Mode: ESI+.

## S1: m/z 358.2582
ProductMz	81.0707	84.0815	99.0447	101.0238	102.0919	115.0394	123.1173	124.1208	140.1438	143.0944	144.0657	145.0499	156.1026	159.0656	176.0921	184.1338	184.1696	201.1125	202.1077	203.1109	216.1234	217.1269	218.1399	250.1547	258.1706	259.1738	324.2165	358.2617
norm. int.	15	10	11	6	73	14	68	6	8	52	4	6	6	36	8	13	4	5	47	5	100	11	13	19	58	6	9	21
label	C6H9+	C5H10N+	C5H7O2+	C4H5O3+	C5H12NO+	C5H7O3+	-	-	C9H18N+	-	C6H10NO3+	C6H9O4+	C8H14NO2+	C7H11O4+	C7H14NO4+	C10H18NO2+	C11H22NO+	C10H17O4+	C9H16NO4+	-	C10H18NO4+	-	C10H20NO4+	-	C13H24NO4+	-	-	precursor
Assignment: Tentative composition C19H36NO5+. The call may need more than this one scan. Confidence 0.50. Retention time: 76 s.

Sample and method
Mass spectrometer: Q Exactive Plus
Run type: pooled QC
Project: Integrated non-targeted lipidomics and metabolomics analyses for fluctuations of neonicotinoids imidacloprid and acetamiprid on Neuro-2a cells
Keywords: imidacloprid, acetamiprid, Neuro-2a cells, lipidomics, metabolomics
